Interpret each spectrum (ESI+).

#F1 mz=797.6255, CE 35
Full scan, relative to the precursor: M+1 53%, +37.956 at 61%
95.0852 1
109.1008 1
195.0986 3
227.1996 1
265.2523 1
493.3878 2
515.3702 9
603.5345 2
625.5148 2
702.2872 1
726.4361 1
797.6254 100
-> Ion formula probably C48H86NaO7+. Elutes at 9.6 min.
Annotated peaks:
797.6254 C48H86NaO7+ precursor
603.5345 C39H71O4+ loss of C9H15NaO3
493.3878 C30H53O5+
265.2523 C18H33O+
227.1996 C14H27O2+
195.0986 C9H16NaO3+
109.1008 C8H13+
95.0852 C7H11+

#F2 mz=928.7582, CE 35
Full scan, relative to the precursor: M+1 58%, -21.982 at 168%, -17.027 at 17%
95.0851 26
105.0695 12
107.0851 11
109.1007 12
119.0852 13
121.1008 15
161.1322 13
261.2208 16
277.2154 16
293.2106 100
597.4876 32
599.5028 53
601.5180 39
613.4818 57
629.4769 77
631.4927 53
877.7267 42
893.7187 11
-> Ion formula probably C57H102NO8+. Elutes at 9.6 min.
Annotated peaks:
893.7187 C57H97O7+ loss of H2O + NH3
631.4927 C39H67O6+
629.4769 C39H65O6+
613.4818 C39H65O5+
601.5180 C39H69O4+
599.5028 C39H67O4+
597.4876 C39H65O4+
293.2106 C18H29O3+
277.2154 C18H29O2+
261.2208 C18H29O+
161.1322 C12H17+
121.1008 C9H13+
119.0852 C9H11+
109.1007 C8H13+
107.0851 C8H11+
105.0695 C8H9+
95.0851 C7H11+

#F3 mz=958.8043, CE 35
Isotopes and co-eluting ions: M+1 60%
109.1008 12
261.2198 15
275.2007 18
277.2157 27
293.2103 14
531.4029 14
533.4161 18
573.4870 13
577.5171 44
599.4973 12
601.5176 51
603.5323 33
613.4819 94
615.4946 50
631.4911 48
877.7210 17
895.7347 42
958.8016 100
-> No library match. No formula scored well. Low-mass fragments fit 109.1008 C8H13+. Elutes at 9.6 min.

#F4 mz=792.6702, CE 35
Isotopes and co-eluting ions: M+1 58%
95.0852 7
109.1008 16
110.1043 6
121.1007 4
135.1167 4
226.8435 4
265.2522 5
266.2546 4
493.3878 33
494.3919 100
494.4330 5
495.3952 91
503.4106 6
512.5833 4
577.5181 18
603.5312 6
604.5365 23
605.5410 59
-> Ion formula probably C48H90NO7+. Elutes at 9.6 min.

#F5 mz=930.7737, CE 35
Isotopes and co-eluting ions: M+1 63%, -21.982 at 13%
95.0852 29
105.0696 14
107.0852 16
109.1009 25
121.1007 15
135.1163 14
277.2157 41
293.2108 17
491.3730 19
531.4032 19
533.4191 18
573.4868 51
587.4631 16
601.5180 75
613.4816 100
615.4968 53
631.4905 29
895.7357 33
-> Ion formula probably C57H104NO8+. Elutes at 9.6 min.
Annotated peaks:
895.7357 C57H99O7+ loss of H2O + NH3
631.4905 C39H67O6+
615.4968 C39H67O5+
613.4816 C39H65O5+
601.5180 C39H69O4+
587.4631 C37H63O5+
573.4868 C37H65O4+
533.4191 C33H57O5+
531.4032 C33H55O5+
491.3730 C30H51O5+
293.2108 C18H29O3+
277.2157 C18H29O2+
135.1163 C10H15+
121.1007 C9H13+
109.1009 C8H13+
107.0852 C8H11+
105.0696 C8H9+
95.0852 C7H11+

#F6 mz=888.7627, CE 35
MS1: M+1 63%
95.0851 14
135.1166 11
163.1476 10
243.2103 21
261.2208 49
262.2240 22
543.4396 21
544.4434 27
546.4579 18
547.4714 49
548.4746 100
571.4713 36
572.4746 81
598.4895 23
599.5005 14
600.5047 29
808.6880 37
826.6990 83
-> Ion formula probably C55H102NO7+. Elutes at 9.6 min.

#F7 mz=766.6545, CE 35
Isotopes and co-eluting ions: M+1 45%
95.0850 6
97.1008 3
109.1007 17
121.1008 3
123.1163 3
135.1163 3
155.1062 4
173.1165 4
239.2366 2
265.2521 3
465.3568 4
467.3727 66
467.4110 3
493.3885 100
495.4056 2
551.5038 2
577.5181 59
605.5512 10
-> Ion formula probably C46H88NO7+. Elutes at 9.6 min.
Annotated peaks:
577.5181 C37H69O4+ loss of C9H19NO3
493.3885 C30H53O5+
467.3727 C28H51O5+
465.3568 C28H49O5+
173.1165 C9H17O3+
155.1062 C9H15O2+
109.1007 C8H13+
95.0850 C7H11+

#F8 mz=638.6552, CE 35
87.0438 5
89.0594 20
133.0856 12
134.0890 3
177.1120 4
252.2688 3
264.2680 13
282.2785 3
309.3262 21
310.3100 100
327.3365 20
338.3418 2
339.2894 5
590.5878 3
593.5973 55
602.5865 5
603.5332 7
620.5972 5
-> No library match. No formula scored well. Losses from the precursor: C2H7N to 593.5973. Low-mass fragments fit 89.0594 C4H9O2+. The spectrum may be mixed. Elutes at 9.6 min.

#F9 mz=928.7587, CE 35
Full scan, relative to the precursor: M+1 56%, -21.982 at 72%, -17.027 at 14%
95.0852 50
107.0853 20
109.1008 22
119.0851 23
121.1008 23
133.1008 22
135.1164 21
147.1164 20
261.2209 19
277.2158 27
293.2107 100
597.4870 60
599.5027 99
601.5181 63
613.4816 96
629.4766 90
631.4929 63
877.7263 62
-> Likely formula C57H98O8 ([M+NH4]+, ion C57H102NO8+). Confidence 0.87. Elutes at 9.6 min.
Annotated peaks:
631.4929 C39H67O6+
629.4766 C39H65O6+
613.4816 C39H65O5+
601.5181 C39H69O4+
599.5027 C39H67O4+
597.4870 C39H65O4+
293.2107 C18H29O3+
277.2158 C18H29O2+
261.2209 C18H29O+
147.1164 C11H15+
135.1164 C10H15+
121.1008 C9H13+
119.0851 C9H11+
109.1008 C8H13+
107.0853 C8H11+
95.0852 C7H11+

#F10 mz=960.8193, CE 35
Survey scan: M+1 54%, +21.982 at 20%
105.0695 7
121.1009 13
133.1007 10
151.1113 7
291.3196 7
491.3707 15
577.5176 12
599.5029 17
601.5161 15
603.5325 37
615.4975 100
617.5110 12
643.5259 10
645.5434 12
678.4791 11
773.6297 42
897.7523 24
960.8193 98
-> Ion formula probably C59H110NO8+. Elutes at 9.6 min.
Annotated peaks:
960.8193 C59H110NO8+ precursor
897.7523 C57H101O7+ loss of C2H9NO
773.6297 C48H85O7+ loss of C11H25NO
645.5434 C41H73O5+
643.5259 C41H71O5+
617.5110 C39H69O5+
615.4975 C39H67O5+
603.5325 C39H71O4+
601.5161 C39H69O4+
599.5029 C39H67O4+
577.5176 C37H69O4+
491.3707 C30H51O5+
151.1113 C10H15O+
121.1009 C9H13+
105.0695 C8H9+

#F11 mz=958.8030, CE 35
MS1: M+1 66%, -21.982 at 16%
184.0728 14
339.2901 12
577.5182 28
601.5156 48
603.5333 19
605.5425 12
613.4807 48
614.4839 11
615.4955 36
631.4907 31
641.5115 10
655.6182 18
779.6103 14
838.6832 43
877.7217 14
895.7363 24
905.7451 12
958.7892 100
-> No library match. No formula scored well. Elutes at 9.6 min.

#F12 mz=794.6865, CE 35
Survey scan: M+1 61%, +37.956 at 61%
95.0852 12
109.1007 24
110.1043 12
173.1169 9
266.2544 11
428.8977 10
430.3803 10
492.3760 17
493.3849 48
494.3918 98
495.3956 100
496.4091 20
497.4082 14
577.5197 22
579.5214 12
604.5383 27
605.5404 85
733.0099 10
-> Ion formula probably C48H92NO7+. Elutes at 9.6 min.

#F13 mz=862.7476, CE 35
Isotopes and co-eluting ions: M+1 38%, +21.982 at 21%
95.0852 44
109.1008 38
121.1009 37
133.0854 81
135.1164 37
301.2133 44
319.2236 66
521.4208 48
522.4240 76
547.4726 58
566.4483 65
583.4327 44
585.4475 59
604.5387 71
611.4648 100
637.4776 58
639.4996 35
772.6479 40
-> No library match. No formula scored well. Low-mass fragments fit 135.1164 C10H15+, 121.1009 C9H13+, 109.1008 C8H13+, 95.0852 C7H11+. Elutes at 9.6 min.

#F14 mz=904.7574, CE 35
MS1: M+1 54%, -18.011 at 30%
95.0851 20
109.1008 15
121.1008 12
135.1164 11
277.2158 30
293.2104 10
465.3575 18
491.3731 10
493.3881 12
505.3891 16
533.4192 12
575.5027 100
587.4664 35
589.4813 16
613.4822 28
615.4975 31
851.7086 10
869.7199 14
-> Ion formula probably C55H102NO8+. Elutes at 9.6 min.
Annotated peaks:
869.7199 C55H97O7+ loss of H2O + NH3
851.7086 C55H95O6+ loss of 2 H2O + NH3
615.4975 C39H67O5+
589.4813 C37H65O5+
587.4664 C37H63O5+
575.5027 C37H67O4+
533.4192 C33H57O5+
505.3891 C31H53O5+
493.3881 C30H53O5+
491.3731 C30H51O5+
465.3575 C28H49O5+
293.2104 C18H29O3+
277.2158 C18H29O2+
135.1164 C10H15+
121.1008 C9H13+
109.1008 C8H13+
95.0851 C7H11+

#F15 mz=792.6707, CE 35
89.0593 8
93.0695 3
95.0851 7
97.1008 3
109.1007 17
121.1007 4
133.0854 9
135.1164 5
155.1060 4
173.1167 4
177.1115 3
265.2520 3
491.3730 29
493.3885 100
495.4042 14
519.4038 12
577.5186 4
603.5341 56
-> Ion formula probably C48H90NO7+. The spectrum may be mixed. Elutes at 9.6 min.
Annotated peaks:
603.5341 C39H71O4+ loss of C9H19NO3
519.4038 C32H55O5+
495.4042 C30H55O5+
493.3885 C30H53O5+
491.3730 C30H51O5+
173.1167 C9H17O3+
135.1164 C10H15+
121.1007 C9H13+
109.1007 C8H13+
95.0851 C7H11+

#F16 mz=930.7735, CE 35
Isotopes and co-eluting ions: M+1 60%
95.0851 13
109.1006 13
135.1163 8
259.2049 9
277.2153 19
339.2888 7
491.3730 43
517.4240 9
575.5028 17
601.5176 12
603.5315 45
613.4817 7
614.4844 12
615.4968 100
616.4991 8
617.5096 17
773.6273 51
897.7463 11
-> Ion formula probably C57H104NO8+. Elutes at 9.6 min.
Annotated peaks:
773.6273 C48H85O7+ loss of C9H19NO
617.5096 C39H69O5+
615.4968 C39H67O5+
613.4817 C39H65O5+
603.5315 C39H71O4+
601.5176 C39H69O4+
575.5028 C37H67O4+
517.4240 C33H57O4+
491.3730 C30H51O5+
339.2888 C21H39O3+
277.2153 C18H29O2+
259.2049 C18H27O+
135.1163 C10H15+
109.1006 C8H13+
95.0851 C7H11+

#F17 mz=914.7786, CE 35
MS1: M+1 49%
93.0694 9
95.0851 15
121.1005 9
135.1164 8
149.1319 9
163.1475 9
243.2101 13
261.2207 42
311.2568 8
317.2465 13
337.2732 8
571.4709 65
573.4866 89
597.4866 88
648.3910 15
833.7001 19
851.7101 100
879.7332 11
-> Likely formula C57H100O7 ([M+NH4]+, ion C57H104NO7+). Confidence 0.93. Elutes at 9.6 min.
Annotated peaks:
851.7101 C55H95O6+ loss of C2H9NO
833.7001 C55H93O5+ loss of C2H11NO2
597.4866 C39H65O4+
573.4866 C37H65O4+
571.4709 C37H63O4+
337.2732 C21H37O3+
317.2465 C21H33O2+
311.2568 C19H35O3+
261.2207 C18H29O+
243.2101 C18H27+
163.1475 C12H19+
149.1319 C11H17+
135.1164 C10H15+
121.1005 C9H13+
95.0851 C7H11+
93.0694 C7H9+

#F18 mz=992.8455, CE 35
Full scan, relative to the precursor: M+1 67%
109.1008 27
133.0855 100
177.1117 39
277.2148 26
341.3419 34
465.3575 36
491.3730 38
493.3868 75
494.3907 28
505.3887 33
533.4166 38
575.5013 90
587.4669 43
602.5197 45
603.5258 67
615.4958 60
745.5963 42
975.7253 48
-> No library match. No formula scored well. Low-mass fragments fit 109.1008 C8H13+. Elutes at 9.7 min.

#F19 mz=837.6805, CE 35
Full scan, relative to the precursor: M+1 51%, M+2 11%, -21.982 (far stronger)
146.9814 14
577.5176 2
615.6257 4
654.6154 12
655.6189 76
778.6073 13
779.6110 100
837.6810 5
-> Ion formula C47H95N2NaO6P+; adduct and structure open. Confidence 0.96. Elutes at 9.7 min.
Annotated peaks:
837.6810 C47H95N2NaO6P+ precursor
778.6073 C44H86NNaO6P+ loss of C3H9N
146.9814 C2H5NaO4P+

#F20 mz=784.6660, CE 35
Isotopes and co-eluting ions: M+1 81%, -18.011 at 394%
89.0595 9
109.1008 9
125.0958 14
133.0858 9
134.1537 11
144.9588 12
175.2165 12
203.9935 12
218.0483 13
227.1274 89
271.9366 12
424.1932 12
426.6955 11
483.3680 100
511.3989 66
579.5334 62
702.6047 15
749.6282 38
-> Ion formula probably C46H90NO8+. Elutes at 9.7 min.
Annotated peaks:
749.6282 C46H85O7+ loss of H2O + NH3
579.5334 C37H71O4+
511.3989 C30H55O6+
483.3680 C28H51O6+
227.1274 C12H19O4+
125.0958 C8H13O+
109.1008 C8H13+

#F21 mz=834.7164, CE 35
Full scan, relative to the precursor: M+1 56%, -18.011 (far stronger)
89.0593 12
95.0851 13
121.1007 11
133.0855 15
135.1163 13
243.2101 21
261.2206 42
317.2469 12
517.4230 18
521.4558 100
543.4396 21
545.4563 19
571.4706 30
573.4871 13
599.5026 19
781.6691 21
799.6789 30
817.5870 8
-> Ion formula probably C51H96NO7+. Elutes at 9.7 min.
Annotated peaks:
799.6789 C51H91O6+ loss of H2O + NH3
781.6691 C51H89O5+ loss of 2 H2O + NH3
573.4871 C37H65O4+
545.4563 C35H61O4+
521.4558 C33H61O4+
517.4230 C33H57O4+
317.2469 C21H33O2+
261.2206 C18H29O+
243.2101 C18H27+
135.1163 C10H15+
121.1007 C9H13+
95.0851 C7H11+

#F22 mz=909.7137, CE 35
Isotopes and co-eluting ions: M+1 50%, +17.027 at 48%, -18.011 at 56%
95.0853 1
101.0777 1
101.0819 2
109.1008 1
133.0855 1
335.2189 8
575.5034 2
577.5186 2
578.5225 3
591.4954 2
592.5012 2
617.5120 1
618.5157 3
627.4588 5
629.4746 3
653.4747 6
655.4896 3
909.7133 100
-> Ion formula probably C55H98NaO8+. Elutes at 9.7 min.
Annotated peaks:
909.7133 C55H98NaO8+ precursor
653.4747 C39H66NaO6+
577.5186 C37H69O4+
575.5034 C37H67O4+
335.2189 C18H32NaO4+
109.1008 C8H13+
95.0853 C7H11+

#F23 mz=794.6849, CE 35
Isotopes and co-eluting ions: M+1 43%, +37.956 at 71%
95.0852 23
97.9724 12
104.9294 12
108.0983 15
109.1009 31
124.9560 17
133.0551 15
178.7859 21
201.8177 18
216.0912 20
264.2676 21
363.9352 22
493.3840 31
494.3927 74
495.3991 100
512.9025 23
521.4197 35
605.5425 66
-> Ion formula probably C48H92NO7+. Elutes at 9.7 min.

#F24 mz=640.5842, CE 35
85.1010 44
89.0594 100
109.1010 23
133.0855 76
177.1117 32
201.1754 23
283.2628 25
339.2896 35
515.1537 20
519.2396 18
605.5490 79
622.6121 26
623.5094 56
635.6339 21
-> Likely formula C39H74O5 ([M+NH4]+, ion C39H78NO5+). A better scan would help confirm this. Confidence 0.78. Elutes at 9.7 min.
Annotated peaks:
605.5490 C39H73O4+ loss of H2O + NH3
339.2896 C21H39O3+
283.2628 C18H35O2+
109.1010 C8H13+
85.1010 C6H13+

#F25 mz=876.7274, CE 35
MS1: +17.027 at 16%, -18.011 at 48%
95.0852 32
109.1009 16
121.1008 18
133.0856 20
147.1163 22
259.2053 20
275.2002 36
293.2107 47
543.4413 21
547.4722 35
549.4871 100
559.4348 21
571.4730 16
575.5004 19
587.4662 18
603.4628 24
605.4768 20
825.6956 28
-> Ion formula probably C53H98NO8+. Elutes at 9.7 min.
Annotated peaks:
605.4768 C37H65O6+
587.4662 C37H63O5+
575.5004 C37H67O4+
559.4348 C35H59O5+
549.4871 C35H65O4+
547.4722 C35H63O4+
543.4413 C35H59O4+
293.2107 C18H29O3+
275.2002 C18H27O2+
259.2053 C18H27O+
147.1163 C11H15+
121.1008 C9H13+
109.1009 C8H13+
95.0852 C7H11+

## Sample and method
Source: Homo sapiens
Mass spectrometer: Obitrap ID-X Tribrid
Study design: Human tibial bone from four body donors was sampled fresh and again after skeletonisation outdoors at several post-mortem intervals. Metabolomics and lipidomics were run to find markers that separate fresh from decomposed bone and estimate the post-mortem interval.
Clinical group: deceased body donor
Decomposition stage: Fresh
Time: 2-10 days (fresh, pre-placement)
Material: tibial bone
Method: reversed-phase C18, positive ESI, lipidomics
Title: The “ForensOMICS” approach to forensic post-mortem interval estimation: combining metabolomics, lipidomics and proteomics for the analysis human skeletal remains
